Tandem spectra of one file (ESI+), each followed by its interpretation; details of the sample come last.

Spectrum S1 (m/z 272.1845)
272.185 999 precursor
123.117 319
81.070 124 C6H9+
140.143 110 C9H18N+
102.092 103 C5H12NO+
84.081 97 C5H10N+
232.928 75
115.039 72 C5H7O3+
84.961 60
250.943 55
202.111 50
248.905 49
192.914 45
145.052 42
124.122 42
266.913 29
171.127 28
116.108 27 C6H14NO+
210.923 23
165.145 18
95.087 17 C7H11+
150.104 17
204.936 14
156.140 13
258.175 13
220.908 12
238.919 12
143.095 11
Assignment: Ion C14H26NO4+, likely [M+H]+ of C14H25NO4; structure open. Estimated probability 0.73. Observed at 2.1 min.
Chance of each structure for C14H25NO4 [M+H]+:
  CC1(C)CC(OC(=O)CCCC(=O)O)CC(C)(C)N1, p=0.34
  COC(=O)CCC(=O)OC1CC(C)(C)NC(C)(C)C1, p=0.21
  CC(CC(=O)OC1CC(C)(C)NC(C)(C)C1)C(=O)O, p=0.04
  not listed, p=0.41

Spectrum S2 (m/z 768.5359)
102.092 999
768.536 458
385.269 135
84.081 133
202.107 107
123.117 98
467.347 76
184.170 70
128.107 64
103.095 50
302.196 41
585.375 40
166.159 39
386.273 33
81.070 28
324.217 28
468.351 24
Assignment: Small ions: 102.092 C5H12NO+, 84.081 C5H10N+. Observed at 2.1 min.

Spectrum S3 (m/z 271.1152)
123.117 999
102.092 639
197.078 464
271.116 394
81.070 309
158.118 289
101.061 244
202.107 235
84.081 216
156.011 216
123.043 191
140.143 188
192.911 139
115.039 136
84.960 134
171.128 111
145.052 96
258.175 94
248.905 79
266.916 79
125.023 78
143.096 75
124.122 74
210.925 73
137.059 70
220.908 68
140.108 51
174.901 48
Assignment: Small ions: 115.039 C5H7O3+, 102.092 C5H12NO+, 84.081 C5H10N+, 81.070 C6H9+. Commonly read as 84.081 (lysine or pipecolate immonium), though other structures fit. Observed at 2.1 min.

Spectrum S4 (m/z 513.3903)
513.390 999 precursor
130.123 910 C7H16NO+
102.092 747 C5H12NO+
123.119 180
84.081 127 C5H10N+
302.197 77 C15H28NO5+
168.139 73 C10H18NO+
131.128 63
184.173 61
156.141 58
330.234 52
103.096 50
128.109 47
81.071 36
424.316 21
Assignment: Ion C28H53N2O6+, likely [M+H]+ of C28H52N2O6; structure open. This scan alone may not settle the call. Estimated probability 0.74. Observed at 2.1 min.

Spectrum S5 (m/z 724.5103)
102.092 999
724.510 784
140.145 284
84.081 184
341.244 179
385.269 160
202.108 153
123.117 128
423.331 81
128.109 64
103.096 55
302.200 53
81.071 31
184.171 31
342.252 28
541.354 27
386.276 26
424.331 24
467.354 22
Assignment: Small ions: 102.092 C5H12NO+, 84.081 C5H10N+. Commonly read as 84.081 (lysine or pipecolate immonium), though other structures fit. Observed at 2.1 min.

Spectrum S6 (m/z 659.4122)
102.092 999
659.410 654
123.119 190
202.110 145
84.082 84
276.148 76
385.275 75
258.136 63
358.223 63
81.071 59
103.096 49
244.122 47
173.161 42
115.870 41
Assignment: Small ions: 102.092 C5H12NO+, 84.082 C5H10N+. Observed at 2.1 min.

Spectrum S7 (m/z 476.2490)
216.123 999 C10H18NO4+
476.249 492 precursor
123.117 304
159.065 248 C7H11O4+
262.128 205 C11H20NO6+
102.092 162
244.118 135 C11H18NO5+
217.127 120
81.071 105 C6H9+
84.081 72
115.040 68 C5H7O3+
99.045 63 C5H7O2+
187.063 47
242.143 43
176.094 38
143.036 38
Assignment: Tentative composition C22H38NO10+. This scan alone may not settle the call. Estimated probability 0.86. Observed at 2.1 min.

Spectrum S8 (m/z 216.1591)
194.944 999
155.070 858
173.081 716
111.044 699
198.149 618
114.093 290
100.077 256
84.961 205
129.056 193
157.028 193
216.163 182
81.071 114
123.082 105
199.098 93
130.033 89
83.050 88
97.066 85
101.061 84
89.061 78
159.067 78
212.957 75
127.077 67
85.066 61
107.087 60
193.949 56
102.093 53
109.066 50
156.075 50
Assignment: Tentative composition C11H22NO3+. Some main peaks are unassigned, so the spectrum may be mixed. Observed at 2.1 min.

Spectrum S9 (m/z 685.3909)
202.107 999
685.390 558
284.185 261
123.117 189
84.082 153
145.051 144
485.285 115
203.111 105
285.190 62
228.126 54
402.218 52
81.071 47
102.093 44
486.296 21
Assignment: Small ions: 145.051 C7H5N4+. Observed at 2.2 min.

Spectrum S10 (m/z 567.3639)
202.107 999 C9H16NO4+
567.364 975 precursor
485.285 411 C24H41N2O8+
168.138 241 C10H18NO+
123.117 175
84.081 162 C5H10N+
145.049 133 C6H9O4+
486.288 131
203.111 111
324.218 90 C18H30NO4+
284.185 62
228.125 60 C11H18NO4+
81.070 52 C6H9+
166.161 43
367.265 40
102.093 39
327.234 34
325.226 34
202.081 32
487.296 24
Assignment: Ion C30H51N2O8+, likely [M+H]+ of C30H50N2O8; structure open. Estimated probability 0.89. Observed at 2.2 min.

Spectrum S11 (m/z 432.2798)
89.060 999 C4H9O2+ (*CCOCCO)
133.086 694 C6H13O3+ (*CCOCCOCCO)
415.254 267 C18H39O10+
177.112 256 C8H17O4+ (*CCOCCOCCOCCO)
221.142 41
102.093 40
416.261 36
90.064 32
77.111 28
185.941 26
221.815 25
87.046 25
Assignment: [M+NH4]+ of C18H38O10, probably Nonaethylene glycol, OCCOCCOCCOCCOCCOCCOCCOCCOCCO. Class: Organooxygen compounds. Estimated probability 0.87. Observed at 2.2 min.
Chance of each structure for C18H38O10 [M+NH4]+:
  Nonaethylene glycol, OCCOCCOCCOCCOCCOCCOCCOCCOCCO, p=0.87
  not listed, p=0.13

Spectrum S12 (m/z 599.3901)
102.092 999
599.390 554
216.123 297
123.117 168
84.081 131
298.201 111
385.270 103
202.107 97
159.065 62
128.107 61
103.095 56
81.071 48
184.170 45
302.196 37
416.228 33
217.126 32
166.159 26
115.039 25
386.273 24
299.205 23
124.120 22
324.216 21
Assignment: Small ions: 102.092 C5H12NO+, 84.081 C5H10N+. Ranked ion formulas (unconfirmed): C31H55N2O9+, score 0.33. Observed at 2.2 min.

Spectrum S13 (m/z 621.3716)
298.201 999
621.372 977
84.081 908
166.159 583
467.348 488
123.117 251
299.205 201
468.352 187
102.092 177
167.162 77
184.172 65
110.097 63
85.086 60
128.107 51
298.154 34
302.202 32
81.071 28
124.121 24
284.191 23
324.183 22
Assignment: Small ions: 166.159 C11H20N+, 110.097 C7H12N+, 102.092 C5H12NO+, 84.081 C5H10N+. Commonly read as 84.081 (lysine or pipecolate immonium), though other structures fit. Observed at 2.2 min.

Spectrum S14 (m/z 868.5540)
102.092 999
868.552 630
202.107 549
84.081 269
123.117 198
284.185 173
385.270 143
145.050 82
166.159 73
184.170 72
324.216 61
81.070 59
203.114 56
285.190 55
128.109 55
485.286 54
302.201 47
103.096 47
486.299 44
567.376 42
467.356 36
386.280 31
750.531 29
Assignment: Small ions: 166.159 C11H20N+, 102.092 C5H12NO+, 84.081 C5H10N+, 81.070 C6H9+. Commonly read as 84.081 (lysine or pipecolate immonium), though other structures fit. Observed at 2.2 min.

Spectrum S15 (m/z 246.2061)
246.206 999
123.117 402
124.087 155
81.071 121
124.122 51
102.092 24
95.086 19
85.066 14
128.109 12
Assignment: Small ions: 102.092 C5H12NO+. Observed at 2.2 min.

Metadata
Listed for the study as a whole: Homo sapiens, environmental samples
Mass spectrometer: Orbitrap (Q-Exactive)
Preparation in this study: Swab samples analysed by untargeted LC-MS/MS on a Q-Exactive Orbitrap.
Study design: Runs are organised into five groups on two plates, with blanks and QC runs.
Material: swab
